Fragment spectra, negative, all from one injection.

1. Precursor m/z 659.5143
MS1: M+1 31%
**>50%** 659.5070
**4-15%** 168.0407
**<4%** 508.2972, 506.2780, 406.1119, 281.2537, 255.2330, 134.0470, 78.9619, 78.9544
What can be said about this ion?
Ion formula probably C36H72N2O6P-. Retention 2.8 min.

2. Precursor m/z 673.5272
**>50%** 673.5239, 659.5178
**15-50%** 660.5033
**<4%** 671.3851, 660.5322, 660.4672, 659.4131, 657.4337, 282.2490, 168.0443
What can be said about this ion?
Ion formula probably C37H74N2O6P-. A better scan would help confirm this. Retention 2.8 min.

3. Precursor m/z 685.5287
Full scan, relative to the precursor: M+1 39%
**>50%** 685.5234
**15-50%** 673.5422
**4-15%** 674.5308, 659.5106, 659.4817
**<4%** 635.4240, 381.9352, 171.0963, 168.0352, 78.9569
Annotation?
Ion formula probably C38H74N2O6P-. A better scan would help confirm this. Retention 2.8 min.

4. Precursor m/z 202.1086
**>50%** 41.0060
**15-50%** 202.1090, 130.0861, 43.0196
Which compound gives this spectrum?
Ion formula probably C9H16NO4-. A better scan would help confirm this. Retention 2.8 min.
Peaks:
  202.1090 C9H16NO4- (precursor)
  130.0861 C6H12NO2-
  43.0196 C2H3O-

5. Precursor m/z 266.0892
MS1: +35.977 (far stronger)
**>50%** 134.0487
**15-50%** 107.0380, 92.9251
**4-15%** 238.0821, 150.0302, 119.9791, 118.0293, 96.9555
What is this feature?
[M-H]- of C10H13N5O4, probably Adenosine, Nc1ncnc2c1ncn2C1OC(CO)C(O)C1O. Retention 2.8 min.
Possible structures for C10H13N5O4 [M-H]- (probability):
  0.73 Adenosine, Nc1ncnc2c1ncn2C1OC(CO)C(O)C1O
  0.27 not listed
Peaks:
  150.0302 C6H4N3O2-
  118.0293 C7H4NO-

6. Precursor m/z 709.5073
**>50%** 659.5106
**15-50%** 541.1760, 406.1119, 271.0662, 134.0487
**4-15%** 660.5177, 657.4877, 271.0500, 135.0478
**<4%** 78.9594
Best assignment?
Ion formula probably C37H75ClN2O6P-. This ion alone may not settle the call. Retention 2.8 min.

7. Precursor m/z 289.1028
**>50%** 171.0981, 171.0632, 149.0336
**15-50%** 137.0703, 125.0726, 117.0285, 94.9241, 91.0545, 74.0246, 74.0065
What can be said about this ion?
Ion formula probably C15H17N2O2S-. A better scan would help confirm this. Much of the strong signal is not assigned to this ion. Retention 2.8 min.

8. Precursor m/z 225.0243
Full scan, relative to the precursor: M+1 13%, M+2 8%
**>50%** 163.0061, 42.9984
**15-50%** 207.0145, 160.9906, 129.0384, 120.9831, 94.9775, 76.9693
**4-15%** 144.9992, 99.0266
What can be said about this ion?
Ion formula probably C5H6N4NaO5-. This ion alone may not settle the call. Much of the strong signal is not assigned to this ion. Retention 2.8 min.

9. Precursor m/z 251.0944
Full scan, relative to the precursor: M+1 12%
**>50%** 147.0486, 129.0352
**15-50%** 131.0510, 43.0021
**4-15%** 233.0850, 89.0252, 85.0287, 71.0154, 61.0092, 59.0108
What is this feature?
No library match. Ranked ion formulas (unconfirmed): C10H19O5S- 0.15. Neutral losses: H2O to 233.0850. Retention 2.8 min.

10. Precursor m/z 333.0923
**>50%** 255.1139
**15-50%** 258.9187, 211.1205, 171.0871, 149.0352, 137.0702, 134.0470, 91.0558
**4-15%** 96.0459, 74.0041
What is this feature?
Ion C16H17N2O4S-, likely [M-H]- of C16H18N2O4S; structure open. A better scan would help confirm this. Retention 2.8 min.
Possible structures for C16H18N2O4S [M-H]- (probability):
  0.14 Penicillin G, CC1(C)SC2C(NC(=O)Cc3ccccc3)C(=O)N2C1C(=O)O
  0.11 benzylpenillic acid, CC1(C)SC2C(C(=O)O)N=C(Cc3ccccc3)N2C1C(=O)O
  0.08 benzylpenicillenic acid, CC(C)(S)C(NC=C1N=C(Cc2ccccc2)OC1=O)C(=O)O
  0.67 not listed
Peaks:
  255.1139 C15H15N2O2-
  149.0352 C7H5N2O2-
  134.0470 C4H8NO4-
  96.0459 C5H6NO-
  91.0558 C7H7-

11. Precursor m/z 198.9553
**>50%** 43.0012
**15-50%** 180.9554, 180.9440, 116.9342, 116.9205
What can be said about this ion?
Reads as inorganic or metal-containing ion. Retention 2.8 min.

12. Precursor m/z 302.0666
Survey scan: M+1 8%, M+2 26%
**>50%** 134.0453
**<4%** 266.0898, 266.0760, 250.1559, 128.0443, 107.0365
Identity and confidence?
[M+Cl]- of C10H13N5O4; probably Adenosine, Nc1ncnc2c1ncn2C1OC(CO)C(O)C1O or a near isomer. Retention 2.8 min.
Possible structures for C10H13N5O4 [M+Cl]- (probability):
  0.30 Adenosine, Nc1ncnc2c1ncn2C1OC(CO)C(O)C1O
  0.70 not listed
Peaks:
  134.0453 C4H8NO4-

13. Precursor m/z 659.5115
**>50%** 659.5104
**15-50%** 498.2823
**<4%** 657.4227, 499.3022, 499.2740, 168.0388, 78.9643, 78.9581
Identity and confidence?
Ion formula probably C36H72N2O6P-. Retention 2.8 min.

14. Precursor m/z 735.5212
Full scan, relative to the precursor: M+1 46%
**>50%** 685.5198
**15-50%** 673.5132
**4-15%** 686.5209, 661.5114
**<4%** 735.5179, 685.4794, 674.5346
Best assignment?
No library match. Ranked ion formulas (unconfirmed): C39H76O10P- 0.45. Retention 2.9 min.

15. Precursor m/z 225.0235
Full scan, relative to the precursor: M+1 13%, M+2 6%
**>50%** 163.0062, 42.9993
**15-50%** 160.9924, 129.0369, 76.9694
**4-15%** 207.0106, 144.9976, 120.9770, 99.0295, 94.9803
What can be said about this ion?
Ion formula probably C5H6N4NaO5-. This ion alone may not settle the call. Much of the strong signal is not assigned to this ion. Retention 2.9 min.

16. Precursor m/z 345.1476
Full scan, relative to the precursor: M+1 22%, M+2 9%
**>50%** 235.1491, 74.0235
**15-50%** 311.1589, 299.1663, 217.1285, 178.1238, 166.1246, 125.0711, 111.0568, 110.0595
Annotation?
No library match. No confident formula. Neutral losses: H2S to 311.1589. Small ions: 166.1246 C10H16NO-, 111.0568 C5H7N2O-, 74.0235 C2H4NO2-. Commonly read as 74.0235 (glycinate), though other structures fit. Retention 2.9 min.

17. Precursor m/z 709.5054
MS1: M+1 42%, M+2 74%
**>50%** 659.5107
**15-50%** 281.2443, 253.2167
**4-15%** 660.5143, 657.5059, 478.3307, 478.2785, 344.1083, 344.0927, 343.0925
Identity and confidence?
Ion formula probably C37H75ClN2O6P-. This ion alone may not settle the call. Retention 2.9 min.
Peaks:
  253.2167 C16H29O2-

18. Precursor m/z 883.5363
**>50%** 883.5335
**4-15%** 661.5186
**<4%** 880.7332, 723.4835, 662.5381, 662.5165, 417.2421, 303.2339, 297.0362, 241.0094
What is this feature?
Ion C47H80O13P-, likely [M-H]- of C47H81O13P; structure open. Retention 2.9 min.
Peaks:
  883.5335 C47H80O13P- (precursor)
  303.2339 C20H31O2-

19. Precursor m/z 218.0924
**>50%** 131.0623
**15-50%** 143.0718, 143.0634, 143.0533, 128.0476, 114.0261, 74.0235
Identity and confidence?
Ion C11H12N3O2-, likely [M-H]- of C11H13N3O2; structure open. A better scan would help confirm this. Retention 2.9 min.
Possible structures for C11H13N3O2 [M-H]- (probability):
  0.29 2-amino-3-(5-amino-1H-indol-3-yl)propanoic acid, Nc1ccc2[nH]cc(CC(N)C(=O)O)c2c1
  0.08 4-amino-tryptophan, Nc1cccc2[nH]cc(CC(N)C(=O)O)c12
  0.63 not listed
Peaks:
  131.0623 C8H7N2-
  128.0476 C4H6N3O2-
  74.0235 C2H4NO2-

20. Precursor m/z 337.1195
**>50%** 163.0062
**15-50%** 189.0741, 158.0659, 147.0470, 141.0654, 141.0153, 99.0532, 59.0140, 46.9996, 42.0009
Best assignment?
Ion formula probably C19H17N2O4-. A better scan would help confirm this. Much of the strong signal is not assigned to this ion. Retention 2.9 min.

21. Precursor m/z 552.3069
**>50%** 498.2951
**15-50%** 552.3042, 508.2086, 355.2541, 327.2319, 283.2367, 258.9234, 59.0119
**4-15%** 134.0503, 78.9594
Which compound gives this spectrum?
Ion formula probably C29H47NO7P-. A better scan would help confirm this. Retention 2.9 min.
Peaks:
  552.3042 C29H47NO7P- (precursor)
  498.2951 C26H45NO6P-
  78.9594 O3P-

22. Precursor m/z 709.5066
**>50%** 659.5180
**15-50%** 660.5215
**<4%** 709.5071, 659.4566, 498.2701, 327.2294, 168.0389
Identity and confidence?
Ion formula probably C37H75ClN2O6P-. This ion alone may not settle the call. Retention 2.9 min.

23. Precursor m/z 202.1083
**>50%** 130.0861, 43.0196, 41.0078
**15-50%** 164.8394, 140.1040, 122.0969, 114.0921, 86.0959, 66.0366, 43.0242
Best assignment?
Ion C9H16NO4-, likely [M-H]- of C9H17NO4; structure open. A better scan would help confirm this. Retention 2.9 min.
Peaks:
  130.0861 C6H12NO2-
  122.0969 C8H12N-
  114.0921 C6H12NO-
  43.0196 C2H3O-

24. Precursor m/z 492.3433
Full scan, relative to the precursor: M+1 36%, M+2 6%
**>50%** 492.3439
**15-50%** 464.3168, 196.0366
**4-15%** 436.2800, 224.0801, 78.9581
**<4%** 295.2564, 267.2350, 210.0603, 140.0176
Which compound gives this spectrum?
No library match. Ranked ion formulas (unconfirmed): C25H51NO6P- 0.50. The first would be C25H52NO6P as [M-H]-. If C25H51NO6P-: main product ions: 464.3168 C23H47NO6P-, 436.2800 C21H43NO6P-, 196.0366 C5H11NO5P-, 78.9581 O3P-. Neutral losses: C4H8 to 436.2800. Retention 2.9 min.

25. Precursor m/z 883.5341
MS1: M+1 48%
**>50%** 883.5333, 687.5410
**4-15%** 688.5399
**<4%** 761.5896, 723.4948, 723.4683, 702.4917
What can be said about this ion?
Ion C47H80O13P-, likely [M-H]- of C47H81O13P; structure open. A better scan would help confirm this. Retention 2.9 min.
Peaks:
  883.5333 C47H80O13P- (precursor)
  687.5410 C39H75O9-

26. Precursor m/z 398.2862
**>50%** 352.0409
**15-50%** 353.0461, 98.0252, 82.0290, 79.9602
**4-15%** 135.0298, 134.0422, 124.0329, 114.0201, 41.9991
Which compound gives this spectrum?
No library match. No confident formula. Small ions: 114.0201 C4H4NO3-, 98.0252 C4H4NO2-. The spectrum may be mixed. Retention 2.9 min.

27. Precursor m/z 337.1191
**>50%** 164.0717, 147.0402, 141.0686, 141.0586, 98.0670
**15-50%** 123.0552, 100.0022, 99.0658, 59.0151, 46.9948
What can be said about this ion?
Ion formula probably C19H17N2O4-. Retention 2.9 min.

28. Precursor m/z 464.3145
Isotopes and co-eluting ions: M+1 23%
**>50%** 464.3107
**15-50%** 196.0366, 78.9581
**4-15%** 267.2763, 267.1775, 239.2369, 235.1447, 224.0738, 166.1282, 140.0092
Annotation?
Ion formula probably C23H47NO6P-. Retention 2.9 min.
Peaks:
  464.3107 C23H47NO6P- (precursor)
  239.2369 C16H31O-
  235.1447 C11H24O3P-
  196.0366 C5H11NO5P-
  78.9581 O3P-

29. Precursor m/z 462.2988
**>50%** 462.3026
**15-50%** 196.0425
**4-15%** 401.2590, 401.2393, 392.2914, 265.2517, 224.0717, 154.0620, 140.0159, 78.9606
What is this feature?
Ion formula probably C23H45NO6P-. Retention 3.0 min.

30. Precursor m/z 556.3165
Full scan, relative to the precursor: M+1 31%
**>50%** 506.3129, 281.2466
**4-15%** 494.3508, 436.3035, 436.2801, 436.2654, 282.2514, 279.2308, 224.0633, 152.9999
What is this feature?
Ion formula C26H52ClNO7P-; adduct and structure open. A better scan would help confirm this. Retention 3.0 min.

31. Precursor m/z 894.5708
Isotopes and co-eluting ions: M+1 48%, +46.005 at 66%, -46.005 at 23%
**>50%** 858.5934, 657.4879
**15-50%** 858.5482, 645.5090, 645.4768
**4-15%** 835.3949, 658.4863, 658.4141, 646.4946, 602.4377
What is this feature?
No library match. No confident formula. Neutral losses: HCl to 858.5934, 2 H2O to 858.5482. Retention 3.0 min.

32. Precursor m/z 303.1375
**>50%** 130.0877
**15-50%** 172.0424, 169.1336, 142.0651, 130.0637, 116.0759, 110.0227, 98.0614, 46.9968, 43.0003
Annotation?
Ion formula probably C13H23N2O4S-. A better scan would help confirm this. Retention 3.0 min.
Peaks:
  172.0424 C7H10NO2S-
  169.1336 C9H17N2O-
  142.0651 C10H8N-
  130.0877 C6H12NO2-
  98.0614 C5H8NO-
  46.9968 CH3S-

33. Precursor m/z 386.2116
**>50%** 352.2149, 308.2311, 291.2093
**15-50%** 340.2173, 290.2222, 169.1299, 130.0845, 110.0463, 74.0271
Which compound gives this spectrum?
Ion formula probably C18H32N3O4S-. A better scan would help confirm this. Retention 3.0 min.

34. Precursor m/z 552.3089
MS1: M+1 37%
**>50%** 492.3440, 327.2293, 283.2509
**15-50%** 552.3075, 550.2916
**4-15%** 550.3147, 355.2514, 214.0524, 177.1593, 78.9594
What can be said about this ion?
Ion C29H47NO7P-, likely [M-H]- of C29H48NO7P; structure open. A better scan would help confirm this. Retention 3.0 min.
Possible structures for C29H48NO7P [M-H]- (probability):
  0.12 CCC=CCC=CCC=CCC=CCC=CCC=CCCC(=O)OCC(O)COP(=O)(O)OCCN(C)C (in silico)
  0.88 not listed
Peaks:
  552.3075 C29H47NO7P- (precursor)
  327.2293 C15H36O5P-
  214.0524 C12H8NO3-
  78.9594 O3P-

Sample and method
Source: Homo sapiens
Instrument: ABI Sciex 6600 TripleTOF
Preparation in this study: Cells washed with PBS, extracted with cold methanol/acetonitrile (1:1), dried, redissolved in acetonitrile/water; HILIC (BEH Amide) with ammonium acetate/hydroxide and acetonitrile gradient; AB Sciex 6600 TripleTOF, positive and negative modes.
Material: Cultured cells
Strain: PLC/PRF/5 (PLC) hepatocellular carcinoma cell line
Genotype: wild type
This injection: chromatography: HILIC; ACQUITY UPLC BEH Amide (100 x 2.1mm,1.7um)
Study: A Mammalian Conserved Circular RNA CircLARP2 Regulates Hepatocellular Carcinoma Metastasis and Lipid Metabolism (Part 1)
